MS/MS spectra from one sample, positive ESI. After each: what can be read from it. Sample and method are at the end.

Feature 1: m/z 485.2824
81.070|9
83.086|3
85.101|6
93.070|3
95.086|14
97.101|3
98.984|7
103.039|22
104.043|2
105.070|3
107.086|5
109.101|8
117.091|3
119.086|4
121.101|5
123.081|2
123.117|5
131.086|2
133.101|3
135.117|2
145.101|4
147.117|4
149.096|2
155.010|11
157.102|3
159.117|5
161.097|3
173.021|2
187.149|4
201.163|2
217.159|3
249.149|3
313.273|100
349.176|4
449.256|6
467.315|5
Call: By mass alone: 121.101 C9H13+, 109.101 C8H13+, 107.086 C8H11+, 103.039 C4H7O3+, 95.086 C7H11+, 85.101 C6H13+, 81.070 C6H9+. No formula scored well. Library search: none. RT = 5.1 min

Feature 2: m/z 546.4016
81.070|4
85.101|25 C6H13+
87.044|12 C4H7O2+
89.060|100
91.054|5 C7H7+
93.070|7 C7H9+
95.086|6 C7H11+
107.086|5 C8H11+
109.101|3
119.086|7 C9H11+
121.065|36 C8H9O+
121.101|4 C9H13+
131.070|4 C6H11O3+
133.086|70
135.081|7 C9H11O+
135.117|4 C10H15+
147.080|15 C10H11O+
147.117|3
149.096|7 C10H13O+
159.117|4
163.111|6 C11H15O+
165.091|28 C10H13O2+
177.112|20
191.107|4 C12H15O2+
209.118|13 C12H17O3+
221.138|3
229.195|6 C17H25+
247.206|31 C17H27O+
255.122|3
273.222|3
291.232|40 C19H31O2+
315.180|4 C16H27O6+
335.258|7
403.233|19 C20H35O8+
447.347|4 C28H47O4+ (CH9NO4 lost)
529.374|19 C29H53O8+ (NH3 lost)
Call: [M+NH4]+ of C29H52O8; a weak lead is CCCCCCCCCc1ccc(OCCOCCOCCOCCOCCOCCOCCO)cc1 or something close to it. Class: Benzene and substituted derivatives. Estimated probability 0.52. RT = 5.4 min.
Possible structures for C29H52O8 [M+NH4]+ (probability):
  22% CCCCCCCCCc1ccc(OCCOCCOCCOCCOCCOCCOCCO)cc1
  18% CCCCCCC(C)(C)c1ccc(OCCOCCOCCOCCOCCOCCOCCO)cc1
  60% other

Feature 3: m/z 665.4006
81.070|3
95.085|8 C7H11+
105.070|3
107.086|8 C8H11+
109.101|6 C8H13+
117.034|3
119.086|8 C9H11+
121.101|6 C9H13+
123.117|3
125.096|3
133.101|6 C10H13+
135.117|4
145.028|23 C9H5O2+
145.101|7 C11H13+
147.117|3
159.117|9 C12H15+
161.132|3
173.133|4
175.148|4 C13H19+
177.055|100 C10H9O3+
187.148|11 C14H19+
189.164|9 C14H21+
191.179|4
195.065|3
201.164|14 C15H21+
203.180|5 C15H23+
213.163|8 C16H21+
215.179|5 C16H23+
219.174|7 C15H23O+
235.169|5 C15H23O2+
247.169|3
261.185|2
389.320|3
407.331|10 C29H43O+
447.351|2
453.337|6 C30H45O3+
Call: Ion C40H57O8+, likely [M+H]+ of C40H56O8; structure open. Estimated probability 0.98. RT = 5.2 min.
Possible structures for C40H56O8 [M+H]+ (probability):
  14% 3-O-trans-Feruloyleuscaphic acid, COc1cc(C=CC(=O)OC2C(O)CC3(C)C(CCC4(C)C3CC=C3C5C(C(=O)O)(CCC(C)C5(C)O)CCC34C)C2(C)C)ccc1O
  3% COc1cc(C=CC(=O)OCC2(C)C(O)C(O)CC3(C)C2CCC2(C)C3CC=C3C4CC(C)(C)CCC4(C(=O)O)CCC32C)ccc1O (in silico)
  83% other

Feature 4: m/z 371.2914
81.070|23 C6H9+
83.086|14 C6H11+
93.070|20 C7H9+
95.049|6 C6H7O+
95.086|36 C7H11+
105.070|18 C8H9+
107.085|34 C8H11+
109.101|31 C8H13+
119.085|15 C9H11+
121.101|20 C9H13+
123.117|15 C9H15+
125.096|13 C8H13O+
133.101|30 C10H13+
135.117|16 C10H15+
136.112|20 C9H14N+
137.096|13 C9H13O+
137.132|7 C10H17+
143.086|24 C11H11+
145.101|13 C11H13+
147.116|8 C11H15+
149.132|7 C11H17+
155.107|6 C9H15O2+
161.096|100 C11H13O+
161.133|7 C12H17+
164.107|38 C10H14NO+
182.117|27 C10H16NO2+
183.117|7 C14H15+
185.132|8 C14H17+
200.128|27 C10H18NO3+
231.117|21
242.139|7 C12H20NO4+
257.190|6 C18H25O+
283.148|6
312.251|6
325.194|34
353.248|7
Call: Ion C20H39N2O4+, likely [M+NH4]+ of C20H35NO4; structure open. A better scan would help confirm this. Estimated probability 0.88. RT = 5.5 min

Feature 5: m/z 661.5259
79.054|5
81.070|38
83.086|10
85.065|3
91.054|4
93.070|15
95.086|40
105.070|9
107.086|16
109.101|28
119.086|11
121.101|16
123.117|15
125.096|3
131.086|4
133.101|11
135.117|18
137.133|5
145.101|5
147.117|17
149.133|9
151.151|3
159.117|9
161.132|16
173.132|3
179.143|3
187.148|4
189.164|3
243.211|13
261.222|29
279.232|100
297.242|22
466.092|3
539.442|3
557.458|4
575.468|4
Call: Candidate ion formulas, none certain: C37H73O9+ (100% of fragment height). If right, neutral C37H72O9, [M+H]+. If C37H73O9+: peaks explained: 575.468 C36H63O5+, 557.458 C36H61O4+, 297.242 C18H33O3+, 279.232 C18H31O2+, 261.222 C18H29O+, 243.211 C18H27+, 161.132 C12H17+, 159.117 C12H15+, 149.133 C11H17+, 147.117 C11H15+, 145.101 C11H13+, 137.133 C10H17+, 135.117 C10H15+, 133.101 C10H13+, 123.117 C9H15+, 121.101 C9H13+, 119.086 C9H11+, 109.101 C8H13+, 107.086 C8H11+, 105.070 C8H9+, 95.086 C7H11+, 93.070 C7H9+, 91.054 C7H7+, 83.086 C6H11+, 81.070 C6H9+, 79.054 C6H7+. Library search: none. RT = 5.3 min

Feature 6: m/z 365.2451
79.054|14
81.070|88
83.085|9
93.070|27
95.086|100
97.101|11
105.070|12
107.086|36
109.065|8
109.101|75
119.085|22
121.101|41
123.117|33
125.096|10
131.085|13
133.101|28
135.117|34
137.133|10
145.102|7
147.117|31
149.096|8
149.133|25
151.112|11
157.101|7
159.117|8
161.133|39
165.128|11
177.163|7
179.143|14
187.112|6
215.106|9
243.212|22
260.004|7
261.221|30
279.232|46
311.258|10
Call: By mass alone: 165.128 C11H17O+, 161.133 C12H17+, 159.117 C12H15+, 157.101 C12H13+, 151.112 C10H15O+, 149.133 C11H17+, 147.117 C11H15+, 145.102 C11H13+, 137.133 C10H17+, 135.117 C10H15+, 133.101 C10H13+, 131.085 C10H11+, 123.117 C9H15+, 121.101 C9H13+, 119.085 C9H11+, 109.101 C8H13+, 107.086 C8H11+, 105.070 C8H9+, 97.101 C7H13+, 95.086 C7H11+, 93.070 C7H9+, 83.085 C6H11+, 81.070 C6H9+, 79.054 C6H7+. Candidate ion formulas, none certain: C20H33N2O4+ (100% of fragment height); C18H38O5P+ (96% of fragment height). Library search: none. RT = 5.1 min

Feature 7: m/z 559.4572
81.070|24 C6H9+
83.086|28 C6H11+
93.070|8 C7H9+
95.086|26 C7H11+
97.065|5 C6H9O+
97.101|43 C7H13+
99.080|5 C6H11O+
105.070|7 C8H9+
107.085|11 C8H11+
109.101|14 C8H13+
111.117|28 C8H15+
119.086|10 C9H11+
121.101|26 C9H13+
123.117|11 C9H15+
125.096|5 C8H13O+
125.133|10 C9H17+
133.101|19 C10H13+
135.117|30 C10H15+
137.096|6 C9H13O+
137.132|9 C10H17+
139.112|10 C9H15O+
147.117|17 C11H15+
149.133|6 C11H17+
151.112|11 C10H15O+
151.148|10 C11H19+
153.128|11 C10H17O+
157.122|5 C9H17O2+
161.133|19 C12H17+
165.127|15 C11H17O+
175.148|8 C13H19+
179.143|12 C12H19O+
193.195|8 C14H25+
217.195|79 C16H25+
235.206|88 C16H27O+
253.216|100 C16H29O2+
271.227|45 C16H31O3+
Call: Tentative composition C32H63O7+. Estimated probability 0.53. RT = 5.2 min.
Possible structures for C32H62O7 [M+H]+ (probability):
  7% O=C(O)CCCCCCCCC(O)CCCCCCOC(=O)CCCCCCCCC(O)CCCCCCO
  6% O=C(O)CCCCCCCCC(CCCCCCO)OC(=O)CCCCCCCCC(O)CCCCCCO
  87% other

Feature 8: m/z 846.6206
81.070|5 C6H9+
84.990|4
87.044|7 C4H7O2+
97.065|24 C6H9O+
101.097|6 C6H13O+
115.075|100 C6H11O2+
117.091|43 C6H13O2+
175.133|22 C9H19O3+
177.195|4
313.098|4
432.092|5
447.344|5
Call: Tentative composition C42H88NO15+. Estimated probability 0.65. RT = 5.3 min.
Possible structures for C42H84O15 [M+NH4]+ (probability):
  15% CC(O)COC(C)COC(C)COC(C)COC(C)COC(C)COC(C)COC(C)COC(C)COC(C)COC(C)COC(C)COC(C)COCC1CO1 (in silico)
  85% other

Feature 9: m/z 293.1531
79.054|1 C6H7+
81.070|4 C6H9+
91.054|1 C7H7+
93.070|3 C7H9+
95.049|1 C6H7O+
95.085|4 C7H11+
105.070|3 C8H9+
107.086|1 C8H11+
109.102|1 C8H13+
119.086|2 C9H11+
121.065|1 C8H9O+
121.101|1 C9H13+
123.081|1 C8H11O+
123.117|1 C9H15+
125.096|1 C8H13O+
133.101|2 C10H13+
135.117|2 C10H15+
145.101|1 C11H13+
147.117|1 C11H15+
149.096|1 C10H13O+
151.113|1
154.084|1
159.117|1 C12H15+
161.133|3 C12H17+
165.128|1
171.117|1 C13H15+
173.132|1 C13H17+
175.148|1
177.129|1
233.190|1
247.170|1
275.143|1 C20H19O+ (H2O lost)
275.201|4
277.123|2 C19H17O2+ (CH4 lost)
278.130|6 C19H18O2+•
293.154|100 C20H21O2+ precursor
Call: Tentative composition C20H21O2+. Estimated probability 0.68. RT = 5.4 min

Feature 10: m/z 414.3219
81.070|2
85.101|18 C6H13+
87.044|1
89.060|48
91.054|1
93.070|10 C7H9+
95.085|1
105.070|1
107.086|3
109.101|1
119.049|1
119.086|3
121.065|65 C8H9O+
121.102|2
133.086|28
135.044|1
135.080|2
147.080|7 C10H11O+
149.096|2
149.133|1
163.112|2
165.091|46 C10H13O2+
177.113|7
183.102|6 C10H15O3+
209.117|14 C12H17O3+
227.129|2
247.205|5
271.154|100 C14H23O5+
291.233|7
397.295|9 C23H41O5+ (NH3 lost)
414.316|8
Call: Ion C23H44NO5+, likely [M+NH4]+ of C23H40O5; structure open. Estimated probability 1.00. RT = 5.4 min.
Possible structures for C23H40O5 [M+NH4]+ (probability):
  30% CCCCCCC(C)(C)c1ccc(OCCOCCOCCOCCO)cc1
  70% other

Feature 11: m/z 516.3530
81.070|9 C6H9+
85.101|15 C6H13+
87.044|49 C4H7O2+
89.060|20
91.054|5 C7H7+
93.070|11 C7H9+
95.086|7 C7H11+
103.039|100 C4H7O3+
105.070|6 C8H9+
107.086|6 C8H11+
109.101|7 C8H13+
119.086|5 C9H11+
121.065|39 C8H9O+
121.101|5 C9H13+
131.070|35 C6H11O3+
133.086|21
133.101|4 C10H13+
135.081|30 C9H11O+
145.102|6 C11H13+
147.065|11 C6H11O4+
147.080|8 C10H11O+
147.116|5 C11H15+
149.096|12 C10H13O+
161.096|5 C11H13O+
163.112|5 C11H15O+
165.091|25 C10H13O2+
175.097|9 C8H15O4+
177.091|6 C11H13O2+
179.107|21 C11H15O2+
209.117|9 C12H17O3+
221.117|12 C13H17O3+
241.143|31 C13H21O4+
247.206|10 C17H27O+
291.232|17 C19H31O2+
309.170|7
373.185|24 C18H29O8+
Call: [M+NH4]+ of C27H46O8; a weak lead is CCCCCCCCCc1ccc(OCCOCCOCCOCCOCCOCC(=O)O)cc1 or something close to it. Estimated probability 0.52. RT = 5.4 min.
Possible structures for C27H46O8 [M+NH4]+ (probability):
  42% CCCCCCCCCc1ccc(OCCOCCOCCOCCOCCOCC(=O)O)cc1
  8% CCC(C)CCC(CC)c1ccc(OCCOCCOCCOCCOCCOCC(=O)O)cc1
  50% other

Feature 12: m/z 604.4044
85.065|3
85.101|14 C6H13+
87.044|51 C4H7O2+
89.060|18 C4H9O2+
93.070|3
95.085|2
97.065|3
103.039|100 C4H7O3+
103.075|3
109.101|3
111.080|3
121.065|16 C8H9O+
129.091|5 C7H13O2+
131.070|17 C6H11O3+
133.086|9 C6H13O3+
135.080|7 C9H11O+
147.065|9 C6H11O4+
147.080|7 C10H11O+
147.117|3
149.096|4
163.097|2
163.112|3
165.091|10 C10H13O2+
175.097|12 C8H15O4+
179.107|4 C11H15O2+
191.091|3
207.123|2
209.118|4
235.116|5
247.206|16 C17H27O+
291.232|24 C19H31O2+
329.198|4 C17H29O6+
335.260|4 C21H35O3+
447.349|4
461.237|3
604.397|6
Call: [M+NH4]+ of C31H54O10; a weak lead is CCCCCCCCCc1ccc(OCCOCCOCCOCCOCCOCCOCCOCC(=O)O)cc1 or something close to it. Class: Phenol ethers. Estimated probability 0.52. RT = 5.4 min.
Possible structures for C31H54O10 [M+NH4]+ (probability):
  39% CCCCCCCCCc1ccc(OCCOCCOCCOCCOCCOCCOCCOCC(=O)O)cc1
  5% CCC(C)CCC(CC)c1ccc(OCCOCCOCCOCCOCCOCCOCCOCC(=O)O)cc1
  3% CCCCCCC(C)(C)c1ccc(OCCOCCOCCOCCOCCOCCOCCOCC(=O)O)cc1 (in silico)
  53% other

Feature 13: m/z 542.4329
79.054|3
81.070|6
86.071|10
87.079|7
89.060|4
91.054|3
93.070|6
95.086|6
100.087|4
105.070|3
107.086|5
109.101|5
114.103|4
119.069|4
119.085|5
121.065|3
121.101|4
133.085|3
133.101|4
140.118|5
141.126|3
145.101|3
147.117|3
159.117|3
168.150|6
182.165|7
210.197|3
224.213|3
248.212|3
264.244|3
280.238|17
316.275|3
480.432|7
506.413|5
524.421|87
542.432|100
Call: Losses from the precursor: H2O to 524.421. Candidate ion formulas, none certain: C33H56N3O3+ (100% of fragment height). If right, neutral C33H55N3O3, [M+H]+. If C33H56N3O3+: main product ions: 524.421 C33H54N3O2+, 506.413 C33H52N3O+, 480.432 C32H54N3+, 280.238 C16H30N3O+, 182.165 C10H20N3+, 168.150 C9H18N3+, 140.118 C7H14N3+, 133.101 C10H13+, 121.101 C9H13+, 119.085 C9H11+, 114.103 C5H12N3+, 109.101 C8H13+, 107.086 C8H11+, 100.087 C4H10N3+, 95.086 C7H11+, 93.070 C7H9+, 86.071 C3H8N3+, 81.070 C6H9+. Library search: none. RT = 5.2 min

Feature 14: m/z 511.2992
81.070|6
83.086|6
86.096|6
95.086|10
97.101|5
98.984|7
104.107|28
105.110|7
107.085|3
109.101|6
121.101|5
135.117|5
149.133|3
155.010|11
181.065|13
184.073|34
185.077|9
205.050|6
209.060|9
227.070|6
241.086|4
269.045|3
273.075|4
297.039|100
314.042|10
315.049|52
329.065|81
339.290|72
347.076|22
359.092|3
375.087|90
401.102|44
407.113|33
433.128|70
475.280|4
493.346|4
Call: By mass alone: 121.101 C9H13+, 109.101 C8H13+, 104.107 C5H14NO+, 97.101 C7H13+, 95.086 C7H11+, 86.096 C5H12N+, 83.086 C6H11+, 81.070 C6H9+. No formula scored well. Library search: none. RT = 5.2 min

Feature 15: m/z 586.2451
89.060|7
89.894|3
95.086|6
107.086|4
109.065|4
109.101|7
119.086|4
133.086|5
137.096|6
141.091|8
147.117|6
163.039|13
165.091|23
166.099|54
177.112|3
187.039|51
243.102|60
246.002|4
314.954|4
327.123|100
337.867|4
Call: By mass alone: 147.117 C11H15+, 133.086 C6H13O3+, 109.101 C8H13+, 95.086 C7H11+, 89.060 C4H9O2+. Candidate ion formulas, none certain: C34H36NO8+ (92% of fragment height). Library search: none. RT = 5.2 min

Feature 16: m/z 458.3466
81.070|14 C6H9+
83.086|8 C6H11+
85.101|19 C6H13+
89.060|92
91.054|11 C7H7+
93.070|20 C7H9+
95.085|17 C7H11+
105.070|10 C8H9+
107.086|19 C8H11+
109.101|18 C8H13+
119.086|10 C9H11+
120.081|10
121.065|99 C8H9O+
121.101|10 C9H13+
123.117|10 C9H15+
133.086|70
135.081|10 C9H11O+
135.117|11 C10H15+
147.080|13 C10H11O+
147.117|8 C11H15+
149.096|14 C10H13O+
149.133|9 C11H17+
159.117|5 C12H15+
165.091|60 C10H13O2+
177.112|11
187.148|10 C14H19+
190.167|4
209.117|33 C12H17O3+
227.127|5 C12H19O4+
247.206|18 C17H27O+
271.154|4 C14H23O5+
291.233|26
315.180|100 C16H27O6+
423.291|5
441.322|26 C25H45O6+ (NH3 lost)
447.346|10
Call: [M+NH4]+ of C25H44O6; a weak lead is CCCCCCCCCc1ccc(OCCOCCOCCOCCOCCO)cc1 or something close to it. Estimated probability 0.51. RT = 5.4 min.
Possible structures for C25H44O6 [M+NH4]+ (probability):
  28% CCCCCCC(C)(C)c1ccc(OCCOCCOCCOCCOCCO)cc1
  14% CCCCCCCCCc1ccc(OCCOCCOCCOCCOCCO)cc1
  58% other

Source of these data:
Listed for the study as a whole: Pseudomonas, Bacillus, Melon
Acquired on: Q Exactive
Study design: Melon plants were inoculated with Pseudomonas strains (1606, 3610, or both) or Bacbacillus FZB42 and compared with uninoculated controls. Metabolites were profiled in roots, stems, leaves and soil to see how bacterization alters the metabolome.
Treatment: uninoculated control
Material: soil
Project: bacterized plants
